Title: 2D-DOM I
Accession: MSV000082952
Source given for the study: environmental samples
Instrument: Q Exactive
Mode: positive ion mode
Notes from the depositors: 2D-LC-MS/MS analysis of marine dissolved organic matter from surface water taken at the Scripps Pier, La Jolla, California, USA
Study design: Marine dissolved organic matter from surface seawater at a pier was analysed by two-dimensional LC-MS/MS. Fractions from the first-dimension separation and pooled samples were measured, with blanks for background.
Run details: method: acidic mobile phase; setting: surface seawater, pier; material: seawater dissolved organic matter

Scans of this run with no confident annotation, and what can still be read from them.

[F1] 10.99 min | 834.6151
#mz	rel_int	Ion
89.0603	100	C4H9O2+
133.0862	52	C6H13O3+
87.0448	13	C4H7O2+
177.1123	11	C8H17O4+
85.1019	11	C6H13+
117.0914	10	C6H13O2+
131.0705	5	C6H11O3+
130.0866	5
97.1017	4	C7H13+
271.2635	3
ID: Tentatively CCCCCCCCCCCCCOCCOCCOCCOCCOCCOCCOCCOCCOCCOCCOCCOCCOCCOCCO or a related isomer (C41H84O15, [M+NH4]+). Class: Organooxygen compounds. (p = 0.51).
Possible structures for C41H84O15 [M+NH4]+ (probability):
CCCCCCCCCCCCCOCCOCCOCCOCCOCCOCCOCCOCCOCCOCCOCCOCCOCCOCCO 0.37
CC(C)CCCCCCCCCCOCCOCCOCCOCCOCCOCCOCCOCCOCCOCCOCCOCCOCCOCCO 0.05
not listed 0.58

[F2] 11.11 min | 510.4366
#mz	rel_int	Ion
430.3224	100
89.0604	64
133.0862	40
465.3797	35	C25H53O7+ (C2H7N lost)
510.4373	33	precursor
283.1754	20	C12H27O7+
177.1123	15
85.1018	10	C6H13+
385.2933	9
87.0447	8	C4H7O2+
ID: Best ion formula, uncertain: C27H60NO7+. The call may need more than this one scan. (p = 0.77).
Possible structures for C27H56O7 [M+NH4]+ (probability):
CCCCCCCCCCCCCCCOCCOCCOCCOCCOCCOCCO 0.37
not listed 0.63

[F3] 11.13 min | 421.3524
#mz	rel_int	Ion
89.0603	100
171.1381	86	C10H19O2+
172.1415	66
133.0862	45
85.1019	21	C6H13+
239.1485	10
177.1124	6
248.1475	4
107.0708	4
249.1520	4
ID: Ion C23H49O6+, likely [M+H]+ of C23H48O6; structure open. (p = 0.75).
Possible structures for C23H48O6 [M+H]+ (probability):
2-[2-[2-[2-(2-tridecoxyethoxy)ethoxy]ethoxy]ethoxy]ethanol, CCCCCCCCCCCCCOCCOCCOCCOCCOCCO 0.26
not listed 0.74

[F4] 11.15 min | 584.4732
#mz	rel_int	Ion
89.0604	100	C4H9O2+
133.0862	58	C6H13O3+
85.1019	32	C6H13+
177.1123	21	C8H17O4+
473.3473	10
567.4498	10
257.2484	10	C16H33O2+
117.0916	9	C6H13O2+
87.0448	8	C4H7O2+
97.1017	6	C7H13+
ID: Tentatively CCCCCCCCCCCCCCOCCOCCOCCOCCOCCOCCOCCOCCO or a related isomer (C30H62O9, [M+NH4]+). Class: Organooxygen compounds. (p = 0.64).
Possible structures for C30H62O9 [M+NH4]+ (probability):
CCCCCCCCCCCCCCOCCOCCOCCOCCOCCOCCOCCOCCO 0.64
not listed 0.36

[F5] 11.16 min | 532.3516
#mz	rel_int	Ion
407.3370	100	C22H47O6+
452.3954	91
89.0604	40	C4H9O2+
133.0862	34	C6H13O3+
239.1498	16	C10H23O6+
177.1130	9	C8H17O4+
85.1018	8	C6H13+
109.1017	7	C8H13+
95.0861	6	C7H11+
279.2328	5	C18H31O2+
ID: Best ion formula, uncertain: C24H54NO9S+. The call may need more than this one scan. (p = 0.54).
Possible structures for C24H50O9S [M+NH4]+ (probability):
CCCCCCCCCCCCCCOCCOCCOCCOCCOCCOS(=O)(=O)O 0.26
not listed 0.74

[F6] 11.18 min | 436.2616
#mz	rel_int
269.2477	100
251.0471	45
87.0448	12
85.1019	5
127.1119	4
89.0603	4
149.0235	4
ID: Tentative formulas, best first: C24H39NO4P+ (score 0.18, explains 65%).

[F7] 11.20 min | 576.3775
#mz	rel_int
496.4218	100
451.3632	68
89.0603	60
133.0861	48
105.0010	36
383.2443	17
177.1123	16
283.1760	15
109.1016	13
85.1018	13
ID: Neutral losses: SO3 to 496.4218. Small ions: 133.0861 C6H13O3+, 109.1016 C8H13+, 89.0603 C4H9O2+, 85.1018 C6H13+.

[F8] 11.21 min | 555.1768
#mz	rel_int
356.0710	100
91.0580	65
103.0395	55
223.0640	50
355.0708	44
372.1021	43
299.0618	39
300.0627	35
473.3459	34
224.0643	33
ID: Small ions: 103.0395 C4H7O3+.

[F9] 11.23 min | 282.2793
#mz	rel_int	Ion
282.2789	100	precursor
83.0862	49	C6H11+
97.1017	49	C7H13+
247.2422	44	C18H31+ (H2O + NH3 lost)
95.0861	32	C7H11+
135.1171	31	C10H15+
265.2528	30	C18H33O+ (NH3 lost)
81.0706	25	C6H9+
121.1013	23	C9H13+
111.1173	22	C8H15+
ID: Tentatively the lipid FA 18:1 amide (C18H35NO, [M+H]+). (p = 0.52)

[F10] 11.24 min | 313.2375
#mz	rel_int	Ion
127.0392	100	C6H7O3+
99.0445	78	C5H7O2+
95.0861	20	C7H11+
109.1016	17	C8H13+
145.0494	16	C6H9O4+
183.1017	14	C10H15O3+
81.0706	13	C6H9+
97.1018	12	C7H13+
83.0862	11	C6H11+
141.1275	10	C9H17O+
ID: Ion C18H33O4+, likely [M+H]+ of C18H32O4; structure open. Class: Fatty Acyls. (p = 0.89)

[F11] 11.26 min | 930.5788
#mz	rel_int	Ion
111.0444	100	C6H7O2+
129.0548	95	C6H9O3+
211.1329	86	C12H19O3+
147.0652	73	C6H11O4+
83.0862	72	C6H11+
229.1435	62	C12H21O4+
101.0602	48	C5H9O2+
457.2787	41	C34H35N+•
439.2684	31
141.0912	21	C8H13O2+
ID: Best ion formula, uncertain: C48H84NO16+. (p = 0.75)

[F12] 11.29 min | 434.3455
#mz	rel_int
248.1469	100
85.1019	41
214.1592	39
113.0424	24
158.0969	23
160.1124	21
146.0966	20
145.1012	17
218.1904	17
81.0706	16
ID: Small ions: 160.1124 C11H14N+, 158.0969 C11H12N+, 146.0966 C10H12N+, 145.1012 C11H13+.

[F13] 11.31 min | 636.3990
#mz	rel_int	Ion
89.0603	100	C4H9O2+
133.0860	57	C6H13O3+
539.4160	44	C28H59O9+ (H3NO3S lost)
177.1122	21	C8H17O4+
556.4437	17
85.1017	15	C6H13+
257.2478	12	C16H33O2+
371.2266	11
117.0913	9	C6H13O2+
87.0448	7	C4H7O2+
ID: Likely CCCCCCCCCCCCOCCOCCOCCOCCOCCOCCOCCOCCOS(=O)(=O)O or a close isomer (C28H58O12S, [M+NH4]+). Class: Organic sulfuric acids and derivatives. (p = 0.72).
Possible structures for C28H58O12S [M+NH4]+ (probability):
CCCCCCCCCCCCOCCOCCOCCOCCOCCOCCOCCOCCOS(=O)(=O)O 0.72
not listed 0.28

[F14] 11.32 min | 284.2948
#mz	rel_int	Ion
284.2950	100	precursor
172.1699	19	C10H22NO+
228.1393	10
136.1205	3
101.0597	3
ID: Ion C18H38NO+, likely [M+H]+ of C18H37NO; structure open. (p = 0.89).
Possible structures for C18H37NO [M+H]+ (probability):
8-methyl-N-octylnonanamide, CCCCCCCCNC(=O)CCCCCCC(C)C 0.07
N-(6-methylheptyl)decanamide, CCCCCCCCCC(=O)NCCCCCC(C)C 0.04
not listed 0.89

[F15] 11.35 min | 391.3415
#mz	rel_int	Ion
89.0603	100
133.0861	37
195.1228	21	C8H19O5+
85.1019	16	C6H13+
177.1123	7
107.0706	7	C4H11O3+
391.3423	7	precursor
151.0966	5	C6H15O4+
97.1016	4
130.0867	3
ID: Likely 2-[2-[2-(2-tetradecoxyethoxy)ethoxy]ethoxy]ethanol, CCCCCCCCCCCCCCOCCOCCOCCOCCO or a close isomer (C22H46O5, [M+H]+). Class: Organooxygen compounds. (p = 0.71).
Possible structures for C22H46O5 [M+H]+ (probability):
2-[2-[2-(2-tetradecoxyethoxy)ethoxy]ethoxy]ethanol, CCCCCCCCCCCCCCOCCOCCOCCOCCO 0.71
not listed 0.29
